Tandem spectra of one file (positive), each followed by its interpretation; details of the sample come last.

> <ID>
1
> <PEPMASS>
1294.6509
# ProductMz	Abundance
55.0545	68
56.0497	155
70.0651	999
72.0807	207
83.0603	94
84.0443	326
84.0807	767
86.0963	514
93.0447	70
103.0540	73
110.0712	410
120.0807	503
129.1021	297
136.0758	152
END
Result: Low-mass fragments fit 136.0758 C8H10NO+, 129.1021 C6H13N2O+, 110.0712 C5H8N3+, 103.0540 C8H7+, 93.0447 C5H5N2+, 86.0963 C5H12N+, 84.0807 C5H10N+, 84.0443 C4H6NO+, 83.0603 C4H7N2+, 72.0807 C4H10N+, 70.0651 C4H8N+, 56.0497 C3H6N+, 55.0545 C4H7+. Often a marker: 136.0758 (tyrosine immonium), 110.0712 (histidine immonium), 86.0963 (leucine or isoleucine immonium); isomers are possible. It comes off at 4.7 min.

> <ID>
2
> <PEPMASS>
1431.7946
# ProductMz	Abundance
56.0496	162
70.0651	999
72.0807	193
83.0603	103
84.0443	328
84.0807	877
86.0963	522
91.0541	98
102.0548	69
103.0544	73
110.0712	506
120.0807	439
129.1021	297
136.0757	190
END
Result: Low-mass fragments fit 136.0757 C8H10NO+, 129.1021 C6H13N2O+, 110.0712 C5H8N3+, 103.0544 C8H7+, 102.0548 C4H8NO2+, 91.0541 C7H7+, 86.0963 C5H12N+, 84.0807 C5H10N+, 84.0443 C4H6NO+, 83.0603 C4H7N2+, 72.0807 C4H10N+, 70.0651 C4H8N+, 56.0496 C3H6N+. Often a marker: 136.0757 (tyrosine immonium), 110.0712 (histidine immonium), 86.0963 (leucine or isoleucine immonium); isomers are possible. It comes off at 4.7 min.

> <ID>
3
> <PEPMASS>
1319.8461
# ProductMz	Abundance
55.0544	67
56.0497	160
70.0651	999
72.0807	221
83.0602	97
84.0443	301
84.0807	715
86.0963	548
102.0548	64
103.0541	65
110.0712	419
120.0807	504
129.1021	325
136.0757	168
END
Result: Low-mass fragments fit 136.0757 C8H10NO+, 129.1021 C6H13N2O+, 110.0712 C5H8N3+, 103.0541 C8H7+, 102.0548 C4H8NO2+, 86.0963 C5H12N+, 84.0807 C5H10N+, 84.0443 C4H6NO+, 83.0602 C4H7N2+, 72.0807 C4H10N+, 70.0651 C4H8N+, 56.0497 C3H6N+, 55.0544 C4H7+. Often a marker: 136.0757 (tyrosine immonium), 110.0712 (histidine immonium), 86.0963 (leucine or isoleucine immonium); isomers are possible. It comes off at 4.7 min.

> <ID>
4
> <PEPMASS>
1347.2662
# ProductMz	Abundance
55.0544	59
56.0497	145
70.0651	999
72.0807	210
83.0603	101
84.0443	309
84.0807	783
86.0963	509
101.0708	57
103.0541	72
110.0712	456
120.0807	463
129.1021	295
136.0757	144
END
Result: Low-mass fragments fit 136.0757 C8H10NO+, 129.1021 C6H13N2O+, 110.0712 C5H8N3+, 103.0541 C8H7+, 101.0708 C4H9N2O+, 86.0963 C5H12N+, 84.0807 C5H10N+, 84.0443 C4H6NO+, 83.0603 C4H7N2+, 72.0807 C4H10N+, 70.0651 C4H8N+, 56.0497 C3H6N+, 55.0544 C4H7+. Often a marker: 110.0712 (histidine immonium), 86.0963 (leucine or isoleucine immonium), 84.0807 (lysine or pipecolate immonium); isomers are possible. It comes off at 4.7 min.

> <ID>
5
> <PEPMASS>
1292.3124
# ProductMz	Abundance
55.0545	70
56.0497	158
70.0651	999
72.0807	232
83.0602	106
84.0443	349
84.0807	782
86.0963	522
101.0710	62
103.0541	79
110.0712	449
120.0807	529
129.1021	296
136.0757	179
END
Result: Low-mass fragments fit 136.0757 C8H10NO+, 129.1021 C6H13N2O+, 110.0712 C5H8N3+, 103.0541 C8H7+, 101.0710 C4H9N2O+, 86.0963 C5H12N+, 84.0807 C5H10N+, 84.0443 C4H6NO+, 83.0602 C4H7N2+, 72.0807 C4H10N+, 70.0651 C4H8N+, 56.0497 C3H6N+, 55.0545 C4H7+. Often a marker: 136.0757 (tyrosine immonium), 110.0712 (histidine immonium), 86.0963 (leucine or isoleucine immonium); isomers are possible. It comes off at 4.7 min.

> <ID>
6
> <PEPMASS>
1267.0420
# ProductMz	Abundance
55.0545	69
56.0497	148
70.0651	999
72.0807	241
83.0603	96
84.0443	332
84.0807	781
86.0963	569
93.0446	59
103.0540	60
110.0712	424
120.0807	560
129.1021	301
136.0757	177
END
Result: Low-mass fragments fit 136.0757 C8H10NO+, 129.1021 C6H13N2O+, 110.0712 C5H8N3+, 103.0540 C8H7+, 93.0446 C5H5N2+, 86.0963 C5H12N+, 84.0807 C5H10N+, 84.0443 C4H6NO+, 83.0603 C4H7N2+, 72.0807 C4H10N+, 70.0651 C4H8N+, 56.0497 C3H6N+, 55.0545 C4H7+. Often a marker: 136.0757 (tyrosine immonium), 110.0712 (histidine immonium), 86.0963 (leucine or isoleucine immonium); isomers are possible. It comes off at 4.7 min.

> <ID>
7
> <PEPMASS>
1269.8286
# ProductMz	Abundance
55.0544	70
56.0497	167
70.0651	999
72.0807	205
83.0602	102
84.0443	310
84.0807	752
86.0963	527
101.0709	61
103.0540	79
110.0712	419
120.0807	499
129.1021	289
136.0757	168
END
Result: Low-mass fragments fit 136.0757 C8H10NO+, 129.1021 C6H13N2O+, 110.0712 C5H8N3+, 103.0540 C8H7+, 101.0709 C4H9N2O+, 86.0963 C5H12N+, 84.0807 C5H10N+, 84.0443 C4H6NO+, 83.0602 C4H7N2+, 72.0807 C4H10N+, 70.0651 C4H8N+, 56.0497 C3H6N+, 55.0544 C4H7+. Often a marker: 136.0757 (tyrosine immonium), 110.0712 (histidine immonium), 86.0963 (leucine or isoleucine immonium); isomers are possible. It comes off at 4.7 min.

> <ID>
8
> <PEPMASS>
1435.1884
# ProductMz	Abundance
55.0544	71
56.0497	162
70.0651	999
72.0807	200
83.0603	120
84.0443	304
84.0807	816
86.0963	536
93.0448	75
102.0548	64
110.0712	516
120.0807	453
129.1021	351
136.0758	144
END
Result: Low-mass fragments fit 136.0758 C8H10NO+, 129.1021 C6H13N2O+, 110.0712 C5H8N3+, 102.0548 C4H8NO2+, 93.0448 C5H5N2+, 86.0963 C5H12N+, 84.0807 C5H10N+, 84.0443 C4H6NO+, 83.0603 C4H7N2+, 72.0807 C4H10N+, 70.0651 C4H8N+, 56.0497 C3H6N+, 55.0544 C4H7+. Often a marker: 110.0712 (histidine immonium), 86.0963 (leucine or isoleucine immonium), 84.0807 (lysine or pipecolate immonium); isomers are possible. It comes off at 4.8 min.

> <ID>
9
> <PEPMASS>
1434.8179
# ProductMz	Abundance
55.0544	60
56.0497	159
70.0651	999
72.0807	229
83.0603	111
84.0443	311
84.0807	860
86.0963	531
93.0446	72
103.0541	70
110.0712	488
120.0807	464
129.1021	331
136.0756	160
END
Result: Low-mass fragments fit 136.0756 C8H10NO+, 129.1021 C6H13N2O+, 110.0712 C5H8N3+, 103.0541 C8H7+, 93.0446 C5H5N2+, 86.0963 C5H12N+, 84.0807 C5H10N+, 84.0443 C4H6NO+, 83.0603 C4H7N2+, 72.0807 C4H10N+, 70.0651 C4H8N+, 56.0497 C3H6N+, 55.0544 C4H7+. Often a marker: 136.0756 (tyrosine immonium), 110.0712 (histidine immonium), 86.0963 (leucine or isoleucine immonium); isomers are possible. It comes off at 4.8 min.

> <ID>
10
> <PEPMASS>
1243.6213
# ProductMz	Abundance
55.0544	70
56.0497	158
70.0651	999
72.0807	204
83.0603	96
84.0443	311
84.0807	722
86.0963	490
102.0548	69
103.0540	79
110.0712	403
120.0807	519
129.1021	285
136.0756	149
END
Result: Best ion formula, uncertain: C63H81N14O13+. What was isolated is the M+2 isotope of that ion. It comes off at 4.8 min.

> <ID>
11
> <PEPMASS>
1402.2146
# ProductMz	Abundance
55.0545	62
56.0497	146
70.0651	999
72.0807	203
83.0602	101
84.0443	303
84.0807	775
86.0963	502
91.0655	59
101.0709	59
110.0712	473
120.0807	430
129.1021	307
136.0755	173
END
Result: Low-mass fragments fit 136.0755 C8H10NO+, 129.1021 C6H13N2O+, 110.0712 C5H8N3+, 101.0709 C4H9N2O+, 86.0963 C5H12N+, 84.0807 C5H10N+, 84.0443 C4H6NO+, 83.0602 C4H7N2+, 72.0807 C4H10N+, 70.0651 C4H8N+, 56.0497 C3H6N+, 55.0545 C4H7+. Often a marker: 136.0755 (tyrosine immonium), 110.0712 (histidine immonium), 86.0963 (leucine or isoleucine immonium); isomers are possible. It comes off at 4.8 min.

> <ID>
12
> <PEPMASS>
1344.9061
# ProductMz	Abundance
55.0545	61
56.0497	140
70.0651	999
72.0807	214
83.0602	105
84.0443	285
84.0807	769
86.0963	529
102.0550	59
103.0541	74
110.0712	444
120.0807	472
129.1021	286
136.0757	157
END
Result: Low-mass fragments fit 136.0757 C8H10NO+, 129.1021 C6H13N2O+, 110.0712 C5H8N3+, 103.0541 C8H7+, 102.0550 C4H8NO2+, 86.0963 C5H12N+, 84.0807 C5H10N+, 84.0443 C4H6NO+, 83.0602 C4H7N2+, 72.0807 C4H10N+, 70.0651 C4H8N+, 56.0497 C3H6N+, 55.0545 C4H7+. Often a marker: 136.0757 (tyrosine immonium), 110.0712 (histidine immonium), 86.0963 (leucine or isoleucine immonium); isomers are possible. It comes off at 4.8 min.

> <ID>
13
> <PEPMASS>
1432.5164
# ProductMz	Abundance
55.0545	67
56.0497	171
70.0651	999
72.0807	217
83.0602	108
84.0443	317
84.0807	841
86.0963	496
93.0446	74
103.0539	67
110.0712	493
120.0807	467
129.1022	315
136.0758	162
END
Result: Low-mass fragments fit 136.0758 C8H10NO+, 129.1022 C6H13N2O+, 110.0712 C5H8N3+, 103.0539 C8H7+, 93.0446 C5H5N2+, 86.0963 C5H12N+, 84.0807 C5H10N+, 84.0443 C4H6NO+, 83.0602 C4H7N2+, 72.0807 C4H10N+, 70.0651 C4H8N+, 56.0497 C3H6N+, 55.0545 C4H7+. Often a marker: 136.0758 (tyrosine immonium), 110.0712 (histidine immonium), 86.0963 (leucine or isoleucine immonium); isomers are possible. It comes off at 4.8 min.

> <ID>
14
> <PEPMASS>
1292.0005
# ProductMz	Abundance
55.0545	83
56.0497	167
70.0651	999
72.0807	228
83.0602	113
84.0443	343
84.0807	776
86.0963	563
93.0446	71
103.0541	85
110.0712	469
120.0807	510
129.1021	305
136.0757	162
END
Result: Low-mass fragments fit 136.0757 C8H10NO+, 129.1021 C6H13N2O+, 110.0712 C5H8N3+, 103.0541 C8H7+, 93.0446 C5H5N2+, 86.0963 C5H12N+, 84.0807 C5H10N+, 84.0443 C4H6NO+, 83.0602 C4H7N2+, 72.0807 C4H10N+, 70.0651 C4H8N+, 56.0497 C3H6N+, 55.0545 C4H7+. Often a marker: 136.0757 (tyrosine immonium), 110.0712 (histidine immonium), 86.0963 (leucine or isoleucine immonium); isomers are possible. It comes off at 4.8 min.

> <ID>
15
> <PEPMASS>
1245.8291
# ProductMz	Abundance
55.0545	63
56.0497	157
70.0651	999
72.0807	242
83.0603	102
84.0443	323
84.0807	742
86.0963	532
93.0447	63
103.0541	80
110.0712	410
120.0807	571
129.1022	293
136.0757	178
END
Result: Low-mass fragments fit 136.0757 C8H10NO+, 129.1022 C6H13N2O+, 110.0712 C5H8N3+, 103.0541 C8H7+, 93.0447 C5H5N2+, 86.0963 C5H12N+, 84.0807 C5H10N+, 84.0443 C4H6NO+, 83.0603 C4H7N2+, 72.0807 C4H10N+, 70.0651 C4H8N+, 56.0497 C3H6N+, 55.0545 C4H7+. Often a marker: 136.0757 (tyrosine immonium), 110.0712 (histidine immonium), 86.0963 (leucine or isoleucine immonium); isomers are possible. It comes off at 4.8 min.

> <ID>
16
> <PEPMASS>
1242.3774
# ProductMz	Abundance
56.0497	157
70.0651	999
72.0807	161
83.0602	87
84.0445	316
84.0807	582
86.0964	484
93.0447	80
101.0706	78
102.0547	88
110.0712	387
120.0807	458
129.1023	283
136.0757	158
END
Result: Low-mass fragments fit 136.0757 C8H10NO+, 129.1023 C6H13N2O+, 110.0712 C5H8N3+, 102.0547 C4H8NO2+, 101.0706 C4H9N2O+, 93.0447 C5H5N2+, 86.0964 C5H12N+, 84.0807 C5H10N+, 84.0445 C4H6NO+, 83.0602 C4H7N2+, 72.0807 C4H10N+, 70.0651 C4H8N+, 56.0497 C3H6N+. Often a marker: 136.0757 (tyrosine immonium), 110.0712 (histidine immonium), 86.0964 (leucine or isoleucine immonium); isomers are possible. It comes off at 4.8 min.

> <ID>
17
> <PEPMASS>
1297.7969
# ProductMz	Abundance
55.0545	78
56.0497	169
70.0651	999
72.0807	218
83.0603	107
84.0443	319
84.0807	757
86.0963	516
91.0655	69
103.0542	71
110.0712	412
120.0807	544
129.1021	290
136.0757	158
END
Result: Low-mass fragments fit 136.0757 C8H10NO+, 129.1021 C6H13N2O+, 110.0712 C5H8N3+, 103.0542 C8H7+, 86.0963 C5H12N+, 84.0807 C5H10N+, 84.0443 C4H6NO+, 83.0603 C4H7N2+, 72.0807 C4H10N+, 70.0651 C4H8N+, 56.0497 C3H6N+, 55.0545 C4H7+. Often a marker: 136.0757 (tyrosine immonium), 110.0712 (histidine immonium), 86.0963 (leucine or isoleucine immonium); isomers are possible. It comes off at 4.8 min.

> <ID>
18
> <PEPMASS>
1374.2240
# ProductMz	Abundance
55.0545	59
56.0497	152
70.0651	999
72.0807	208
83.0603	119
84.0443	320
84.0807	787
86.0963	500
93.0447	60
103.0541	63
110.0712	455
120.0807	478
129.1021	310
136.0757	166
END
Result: Low-mass fragments fit 136.0757 C8H10NO+, 129.1021 C6H13N2O+, 110.0712 C5H8N3+, 103.0541 C8H7+, 93.0447 C5H5N2+, 86.0963 C5H12N+, 84.0807 C5H10N+, 84.0443 C4H6NO+, 83.0603 C4H7N2+, 72.0807 C4H10N+, 70.0651 C4H8N+, 56.0497 C3H6N+, 55.0545 C4H7+. Often a marker: 136.0757 (tyrosine immonium), 110.0712 (histidine immonium), 86.0963 (leucine or isoleucine immonium); isomers are possible. It comes off at 4.8 min.

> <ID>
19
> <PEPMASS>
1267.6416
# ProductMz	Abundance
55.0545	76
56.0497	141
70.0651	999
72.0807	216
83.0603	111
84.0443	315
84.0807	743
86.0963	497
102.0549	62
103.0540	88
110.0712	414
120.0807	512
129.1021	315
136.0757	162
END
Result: Low-mass fragments fit 136.0757 C8H10NO+, 129.1021 C6H13N2O+, 110.0712 C5H8N3+, 103.0540 C8H7+, 102.0549 C4H8NO2+, 86.0963 C5H12N+, 84.0807 C5H10N+, 84.0443 C4H6NO+, 83.0603 C4H7N2+, 72.0807 C4H10N+, 70.0651 C4H8N+, 56.0497 C3H6N+, 55.0545 C4H7+. Often a marker: 136.0757 (tyrosine immonium), 110.0712 (histidine immonium), 86.0963 (leucine or isoleucine immonium); isomers are possible. It comes off at 4.8 min.

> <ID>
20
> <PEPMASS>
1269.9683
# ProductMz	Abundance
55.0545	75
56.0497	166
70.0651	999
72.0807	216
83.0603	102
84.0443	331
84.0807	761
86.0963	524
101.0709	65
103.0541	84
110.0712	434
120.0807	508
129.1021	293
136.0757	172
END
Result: Low-mass fragments fit 136.0757 C8H10NO+, 129.1021 C6H13N2O+, 110.0712 C5H8N3+, 103.0541 C8H7+, 101.0709 C4H9N2O+, 86.0963 C5H12N+, 84.0807 C5H10N+, 84.0443 C4H6NO+, 83.0603 C4H7N2+, 72.0807 C4H10N+, 70.0651 C4H8N+, 56.0497 C3H6N+, 55.0545 C4H7+. Often a marker: 136.0757 (tyrosine immonium), 110.0712 (histidine immonium), 86.0963 (leucine or isoleucine immonium); isomers are possible. It comes off at 4.8 min.

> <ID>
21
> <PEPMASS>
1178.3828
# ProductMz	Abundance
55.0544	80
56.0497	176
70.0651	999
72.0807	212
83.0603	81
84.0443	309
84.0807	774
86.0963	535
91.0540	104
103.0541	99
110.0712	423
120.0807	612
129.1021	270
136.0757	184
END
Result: Low-mass fragments fit 136.0757 C8H10NO+, 129.1021 C6H13N2O+, 110.0712 C5H8N3+, 103.0541 C8H7+, 91.0540 C7H7+, 86.0963 C5H12N+, 84.0807 C5H10N+, 84.0443 C4H6NO+, 83.0603 C4H7N2+, 72.0807 C4H10N+, 70.0651 C4H8N+, 56.0497 C3H6N+, 55.0544 C4H7+. Often a marker: 136.0757 (tyrosine immonium), 110.0712 (histidine immonium), 86.0963 (leucine or isoleucine immonium); isomers are possible. It comes off at 4.8 min.

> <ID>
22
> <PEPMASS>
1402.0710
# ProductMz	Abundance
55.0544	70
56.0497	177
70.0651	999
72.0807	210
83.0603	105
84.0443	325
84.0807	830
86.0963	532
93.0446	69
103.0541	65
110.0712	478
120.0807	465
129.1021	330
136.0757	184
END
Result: Low-mass fragments fit 136.0757 C8H10NO+, 129.1021 C6H13N2O+, 110.0712 C5H8N3+, 103.0541 C8H7+, 93.0446 C5H5N2+, 86.0963 C5H12N+, 84.0807 C5H10N+, 84.0443 C4H6NO+, 83.0603 C4H7N2+, 72.0807 C4H10N+, 70.0651 C4H8N+, 56.0497 C3H6N+, 55.0544 C4H7+. Often a marker: 136.0757 (tyrosine immonium), 110.0712 (histidine immonium), 86.0963 (leucine or isoleucine immonium); isomers are possible. It comes off at 4.8 min.

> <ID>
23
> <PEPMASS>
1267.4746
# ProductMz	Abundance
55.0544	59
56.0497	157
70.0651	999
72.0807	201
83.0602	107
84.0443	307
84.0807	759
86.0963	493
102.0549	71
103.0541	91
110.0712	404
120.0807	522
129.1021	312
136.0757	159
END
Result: Low-mass fragments fit 136.0757 C8H10NO+, 129.1021 C6H13N2O+, 110.0712 C5H8N3+, 103.0541 C8H7+, 102.0549 C4H8NO2+, 86.0963 C5H12N+, 84.0807 C5H10N+, 84.0443 C4H6NO+, 83.0602 C4H7N2+, 72.0807 C4H10N+, 70.0651 C4H8N+, 56.0497 C3H6N+, 55.0544 C4H7+. Often a marker: 136.0757 (tyrosine immonium), 110.0712 (histidine immonium), 86.0963 (leucine or isoleucine immonium); isomers are possible. It comes off at 4.8 min.

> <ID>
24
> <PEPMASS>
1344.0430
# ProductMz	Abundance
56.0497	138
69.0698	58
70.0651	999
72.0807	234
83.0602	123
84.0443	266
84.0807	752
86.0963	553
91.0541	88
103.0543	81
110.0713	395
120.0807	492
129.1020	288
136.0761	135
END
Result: Low-mass fragments fit 136.0761 C8H10NO+, 129.1020 C6H13N2O+, 110.0713 C5H8N3+, 103.0543 C8H7+, 91.0541 C7H7+, 86.0963 C5H12N+, 84.0807 C5H10N+, 84.0443 C4H6NO+, 83.0602 C4H7N2+, 72.0807 C4H10N+, 70.0651 C4H8N+, 69.0698 C5H9+, 56.0497 C3H6N+. Often a marker: 110.0713 (histidine immonium), 86.0963 (leucine or isoleucine immonium), 84.0807 (lysine or pipecolate immonium); isomers are possible. It comes off at 4.8 min.

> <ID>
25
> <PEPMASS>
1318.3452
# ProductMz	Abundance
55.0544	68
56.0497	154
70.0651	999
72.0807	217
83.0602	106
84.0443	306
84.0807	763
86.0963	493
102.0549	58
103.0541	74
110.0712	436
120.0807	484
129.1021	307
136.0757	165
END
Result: Low-mass fragments fit 136.0757 C8H10NO+, 129.1021 C6H13N2O+, 110.0712 C5H8N3+, 103.0541 C8H7+, 102.0549 C4H8NO2+, 86.0963 C5H12N+, 84.0807 C5H10N+, 84.0443 C4H6NO+, 83.0602 C4H7N2+, 72.0807 C4H10N+, 70.0651 C4H8N+, 56.0497 C3H6N+, 55.0544 C4H7+. Often a marker: 136.0757 (tyrosine immonium), 110.0712 (histidine immonium), 86.0963 (leucine or isoleucine immonium); isomers are possible. It comes off at 4.8 min.

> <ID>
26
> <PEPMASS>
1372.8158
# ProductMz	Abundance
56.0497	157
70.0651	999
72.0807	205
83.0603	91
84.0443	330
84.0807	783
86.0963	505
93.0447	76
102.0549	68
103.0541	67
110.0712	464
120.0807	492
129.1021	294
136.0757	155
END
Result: Low-mass fragments fit 136.0757 C8H10NO+, 129.1021 C6H13N2O+, 110.0712 C5H8N3+, 103.0541 C8H7+, 102.0549 C4H8NO2+, 93.0447 C5H5N2+, 86.0963 C5H12N+, 84.0807 C5H10N+, 84.0443 C4H6NO+, 83.0603 C4H7N2+, 72.0807 C4H10N+, 70.0651 C4H8N+, 56.0497 C3H6N+. Often a marker: 136.0757 (tyrosine immonium), 110.0712 (histidine immonium), 86.0963 (leucine or isoleucine immonium); isomers are possible. It comes off at 4.8 min.

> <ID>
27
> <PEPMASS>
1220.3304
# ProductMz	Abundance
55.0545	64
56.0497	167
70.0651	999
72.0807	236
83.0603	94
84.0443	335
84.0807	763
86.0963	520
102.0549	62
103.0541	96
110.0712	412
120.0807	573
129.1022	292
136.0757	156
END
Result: Low-mass fragments fit 136.0757 C8H10NO+, 129.1022 C6H13N2O+, 110.0712 C5H8N3+, 103.0541 C8H7+, 102.0549 C4H8NO2+, 86.0963 C5H12N+, 84.0807 C5H10N+, 84.0443 C4H6NO+, 83.0603 C4H7N2+, 72.0807 C4H10N+, 70.0651 C4H8N+, 56.0497 C3H6N+, 55.0545 C4H7+. Often a marker: 136.0757 (tyrosine immonium), 110.0712 (histidine immonium), 86.0963 (leucine or isoleucine immonium); isomers are possible. It comes off at 4.8 min.

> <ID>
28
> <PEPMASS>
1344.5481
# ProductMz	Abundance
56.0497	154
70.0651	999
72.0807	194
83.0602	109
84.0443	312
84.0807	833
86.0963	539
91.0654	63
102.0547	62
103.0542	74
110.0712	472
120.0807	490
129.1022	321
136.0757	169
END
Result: Low-mass fragments fit 136.0757 C8H10NO+, 129.1022 C6H13N2O+, 110.0712 C5H8N3+, 103.0542 C8H7+, 102.0547 C4H8NO2+, 86.0963 C5H12N+, 84.0807 C5H10N+, 84.0443 C4H6NO+, 83.0602 C4H7N2+, 72.0807 C4H10N+, 70.0651 C4H8N+, 56.0497 C3H6N+. Often a marker: 136.0757 (tyrosine immonium), 110.0712 (histidine immonium), 86.0963 (leucine or isoleucine immonium); isomers are possible. It comes off at 4.8 min.

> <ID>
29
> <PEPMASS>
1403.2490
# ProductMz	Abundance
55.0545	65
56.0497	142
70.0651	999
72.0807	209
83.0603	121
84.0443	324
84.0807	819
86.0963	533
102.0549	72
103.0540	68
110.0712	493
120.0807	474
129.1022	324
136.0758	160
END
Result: Low-mass fragments fit 136.0758 C8H10NO+, 129.1022 C6H13N2O+, 110.0712 C5H8N3+, 103.0540 C8H7+, 102.0549 C4H8NO2+, 86.0963 C5H12N+, 84.0807 C5H10N+, 84.0443 C4H6NO+, 83.0603 C4H7N2+, 72.0807 C4H10N+, 70.0651 C4H8N+, 56.0497 C3H6N+, 55.0545 C4H7+. Often a marker: 136.0758 (tyrosine immonium), 110.0712 (histidine immonium), 86.0963 (leucine or isoleucine immonium); isomers are possible. It comes off at 4.8 min.

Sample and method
Sample origin: Mus musculus
MS platform: Q Exactive
Preparation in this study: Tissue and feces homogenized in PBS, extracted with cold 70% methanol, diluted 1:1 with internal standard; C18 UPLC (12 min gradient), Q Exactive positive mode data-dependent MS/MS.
Material: blood serum
Extract: 70% methanol
Genotype: wild type
Project: BAAT knockout mouse metabolome
